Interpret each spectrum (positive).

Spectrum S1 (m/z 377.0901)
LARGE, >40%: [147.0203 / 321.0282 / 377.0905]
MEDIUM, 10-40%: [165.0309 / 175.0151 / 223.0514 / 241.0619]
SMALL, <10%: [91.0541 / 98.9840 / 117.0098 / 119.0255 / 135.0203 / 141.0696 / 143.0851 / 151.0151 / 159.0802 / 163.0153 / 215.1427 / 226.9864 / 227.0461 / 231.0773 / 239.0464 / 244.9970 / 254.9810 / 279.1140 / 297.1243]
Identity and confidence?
Likely metal adduct ion. Eluted at 20.2 min.

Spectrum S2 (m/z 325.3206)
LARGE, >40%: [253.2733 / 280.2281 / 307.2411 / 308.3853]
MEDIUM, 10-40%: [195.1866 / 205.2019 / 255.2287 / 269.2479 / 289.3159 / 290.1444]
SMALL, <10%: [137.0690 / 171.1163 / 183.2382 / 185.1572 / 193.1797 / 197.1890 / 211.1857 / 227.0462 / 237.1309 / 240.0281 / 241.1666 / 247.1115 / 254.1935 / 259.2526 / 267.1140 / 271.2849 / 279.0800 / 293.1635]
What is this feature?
Best ion formula, uncertain: C20H41N2O+. This scan alone may not settle the call. Some main peaks are unassigned, so the spectrum may be mixed. Eluted at 19.4 min.

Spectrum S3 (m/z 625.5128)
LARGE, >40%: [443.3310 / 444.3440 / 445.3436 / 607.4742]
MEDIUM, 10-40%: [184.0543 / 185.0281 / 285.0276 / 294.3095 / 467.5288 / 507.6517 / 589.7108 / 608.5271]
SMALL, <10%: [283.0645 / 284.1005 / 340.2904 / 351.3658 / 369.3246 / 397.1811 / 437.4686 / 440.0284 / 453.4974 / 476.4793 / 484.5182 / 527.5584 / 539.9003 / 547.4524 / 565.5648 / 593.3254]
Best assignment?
Best ion formula, uncertain: C36H69N2O6+. Another ion of the same compound would help confirm this. Eluted at 19.5 min.

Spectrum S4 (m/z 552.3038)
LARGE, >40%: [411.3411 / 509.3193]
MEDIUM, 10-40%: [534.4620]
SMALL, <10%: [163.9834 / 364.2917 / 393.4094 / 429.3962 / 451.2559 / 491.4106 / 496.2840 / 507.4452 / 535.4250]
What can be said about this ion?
The ion is C27H48NNaO7P+. This scan alone may not settle the call. Some main peaks are unassigned, so the spectrum may be mixed. Eluted at 19.4 min.

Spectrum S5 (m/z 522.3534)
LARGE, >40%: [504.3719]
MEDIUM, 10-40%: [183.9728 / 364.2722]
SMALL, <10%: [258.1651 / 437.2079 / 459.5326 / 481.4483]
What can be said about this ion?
Best ion formula, uncertain: C26H53NO7P+. Some main peaks are unassigned, so the spectrum may be mixed. Eluted at 20.0 min.

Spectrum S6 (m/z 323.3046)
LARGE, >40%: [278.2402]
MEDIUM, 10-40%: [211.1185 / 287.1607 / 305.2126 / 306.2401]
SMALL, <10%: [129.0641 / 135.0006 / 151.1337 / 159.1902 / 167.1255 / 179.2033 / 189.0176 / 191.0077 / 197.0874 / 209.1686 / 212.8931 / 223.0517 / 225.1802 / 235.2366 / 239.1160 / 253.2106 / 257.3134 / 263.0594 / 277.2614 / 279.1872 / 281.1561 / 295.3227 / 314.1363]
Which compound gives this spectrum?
Best ion formula, uncertain: C20H39N2O+. This scan alone may not settle the call. Some main peaks are unassigned, so the spectrum may be mixed. Eluted at 19.8 min.

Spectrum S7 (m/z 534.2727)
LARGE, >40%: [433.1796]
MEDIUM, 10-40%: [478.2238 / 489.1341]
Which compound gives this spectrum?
Best ion formula, uncertain: C34H36N3O3+. This scan alone may not settle the call. Eluted at 20.0 min.
Peak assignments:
  m/z 433.1796 C30H25O3+
  m/z 478.2238 C31H30N2O3+•

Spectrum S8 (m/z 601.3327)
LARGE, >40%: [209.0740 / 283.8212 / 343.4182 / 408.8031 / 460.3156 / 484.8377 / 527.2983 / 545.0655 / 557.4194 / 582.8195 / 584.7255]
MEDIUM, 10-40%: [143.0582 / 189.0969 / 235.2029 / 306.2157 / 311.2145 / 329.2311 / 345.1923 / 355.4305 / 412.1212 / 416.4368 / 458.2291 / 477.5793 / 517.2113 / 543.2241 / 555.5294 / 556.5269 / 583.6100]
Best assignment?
The ion is C27H54O12P+. Another ion of the same compound would help confirm this. Eluted at 19.7 min.

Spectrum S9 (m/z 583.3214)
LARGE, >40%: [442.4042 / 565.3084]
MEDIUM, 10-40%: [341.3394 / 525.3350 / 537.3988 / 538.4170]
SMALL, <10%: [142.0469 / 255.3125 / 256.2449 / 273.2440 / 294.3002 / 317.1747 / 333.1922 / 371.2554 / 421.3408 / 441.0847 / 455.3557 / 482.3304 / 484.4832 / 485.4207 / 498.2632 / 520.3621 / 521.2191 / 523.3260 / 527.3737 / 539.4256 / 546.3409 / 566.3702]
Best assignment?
Best ion formula, uncertain: C32H48NaO8+. Eluted at 19.9 min.

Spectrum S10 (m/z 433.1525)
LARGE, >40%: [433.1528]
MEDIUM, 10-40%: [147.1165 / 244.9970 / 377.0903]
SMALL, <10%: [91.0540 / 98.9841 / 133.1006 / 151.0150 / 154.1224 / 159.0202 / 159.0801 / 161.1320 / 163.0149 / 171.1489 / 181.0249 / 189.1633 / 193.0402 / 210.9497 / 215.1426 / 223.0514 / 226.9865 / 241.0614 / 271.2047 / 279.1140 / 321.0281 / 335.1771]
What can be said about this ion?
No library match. Formula candidates: C24H27NaO4P+, score 0.13. Neutral losses: C4H8 to 377.0903. Low-mass fragments fit 171.1489 C9H19N2O+, 161.1320 C12H17+, 154.1224 C9H16NO+, 147.1165 C11H15+. Eluted at 20.0 min.

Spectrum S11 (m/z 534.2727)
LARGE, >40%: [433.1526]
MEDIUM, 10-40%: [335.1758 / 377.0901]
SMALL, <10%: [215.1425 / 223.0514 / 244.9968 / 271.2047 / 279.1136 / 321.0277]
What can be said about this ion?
Best ion formula, uncertain: C34H36N3O3+. This scan alone may not settle the call. Eluted at 20.0 min.
Peak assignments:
  m/z 335.1758 C21H23N2O2+
  m/z 377.0901 C24H13N2O3+
  m/z 433.1526 C28H21N2O3+

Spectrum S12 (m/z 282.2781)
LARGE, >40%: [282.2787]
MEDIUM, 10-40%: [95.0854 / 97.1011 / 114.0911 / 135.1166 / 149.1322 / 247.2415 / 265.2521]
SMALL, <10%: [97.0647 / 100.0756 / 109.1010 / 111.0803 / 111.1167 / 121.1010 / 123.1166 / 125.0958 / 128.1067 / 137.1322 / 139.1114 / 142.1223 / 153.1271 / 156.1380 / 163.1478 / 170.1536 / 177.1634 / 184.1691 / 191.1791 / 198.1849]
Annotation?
Tentatively the lipid FA 18:1 amide (C18H35NO, [M+H]+). Eluted at 19.9 min.
Peak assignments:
  m/z 95.0854 C7H11+
  m/z 97.0647 C6H9O+
  m/z 97.1011 C7H13+
  m/z 100.0756 C5H10NO+
  m/z 109.1010 C8H13+
  m/z 111.0803 C7H11O+
  m/z 111.1167 C8H15+
  m/z 114.0911 C6H12NO+
  m/z 121.1010 C9H13+
  m/z 123.1166 C9H15+
  m/z 125.0958 C8H13O+
  m/z 128.1067 C7H14NO+
  m/z 135.1166 C10H15+
  m/z 137.1322 C10H17+
  m/z 139.1114 C9H15O+
  m/z 142.1223 C8H16NO+
  m/z 149.1322 C11H17+
  m/z 153.1271 C10H17O+
  m/z 156.1380 C9H18NO+
  m/z 170.1536 C10H20NO+
  m/z 184.1691 C11H22NO+
  m/z 198.1849 C12H24NO+
  m/z 247.2415 C18H31+
  m/z 265.2521 C18H33O+
  m/z 282.2787 C18H36NO+ precursor

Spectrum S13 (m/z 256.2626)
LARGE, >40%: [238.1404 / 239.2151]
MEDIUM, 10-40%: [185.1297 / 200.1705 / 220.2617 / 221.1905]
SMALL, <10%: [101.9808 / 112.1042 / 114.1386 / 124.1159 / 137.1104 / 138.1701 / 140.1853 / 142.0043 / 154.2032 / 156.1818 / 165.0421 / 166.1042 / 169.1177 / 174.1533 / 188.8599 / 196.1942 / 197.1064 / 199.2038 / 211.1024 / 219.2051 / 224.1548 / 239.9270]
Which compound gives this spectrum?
Best ion formula, uncertain: C16H34NO+. Some main peaks are unassigned, so the spectrum may be mixed. Eluted at 19.6 min.

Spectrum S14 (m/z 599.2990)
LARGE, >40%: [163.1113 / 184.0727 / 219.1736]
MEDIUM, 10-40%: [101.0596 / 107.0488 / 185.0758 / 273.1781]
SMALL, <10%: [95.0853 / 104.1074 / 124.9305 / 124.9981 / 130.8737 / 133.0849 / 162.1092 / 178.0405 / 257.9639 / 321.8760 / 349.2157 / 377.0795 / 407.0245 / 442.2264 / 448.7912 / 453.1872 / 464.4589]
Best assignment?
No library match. Formula: undetermined. Low-mass fragments fit 163.1113 C11H15O+, 107.0488 C7H7O+, 104.1074 C5H14NO+, 101.0596 C5H9O2+, 95.0853 C7H11+. Eluted at 20.3 min.

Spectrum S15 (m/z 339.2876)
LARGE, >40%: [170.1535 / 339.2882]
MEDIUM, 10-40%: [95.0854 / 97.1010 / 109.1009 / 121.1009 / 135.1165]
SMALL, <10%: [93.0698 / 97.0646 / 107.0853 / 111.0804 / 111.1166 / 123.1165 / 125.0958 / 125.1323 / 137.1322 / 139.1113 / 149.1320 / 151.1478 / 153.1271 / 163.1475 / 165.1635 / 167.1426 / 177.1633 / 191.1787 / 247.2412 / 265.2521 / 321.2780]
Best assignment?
The ion is C21H39O3+. Eluted at 19.2 min.
Peak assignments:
  m/z 93.0698 C7H9+
  m/z 95.0854 C7H11+
  m/z 97.1010 C7H13+
  m/z 107.0853 C8H11+
  m/z 109.1009 C8H13+
  m/z 111.1166 C8H15+
  m/z 121.1009 C9H13+
  m/z 123.1165 C9H15+
  m/z 125.0958 C8H13O+
  m/z 135.1165 C10H15+
  m/z 149.1320 C11H17+
  m/z 163.1475 C12H19+
  m/z 247.2412 C18H31+
  m/z 265.2521 C18H33O+
  m/z 339.2882 C21H39O3+ precursor

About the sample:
Sample origin: Mus musculus
Instrument: LTQ Orbitrap Velos
Time: 6 days
Method: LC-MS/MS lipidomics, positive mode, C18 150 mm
Material: brain cortex
Strain: C57BL/6J
Extract: MPLEx chloroform/methanol, lipid phase
Treatment: West Nile virus E218A mutant
Dataset: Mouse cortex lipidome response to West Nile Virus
Keywords: omics, lipidomics, WNV
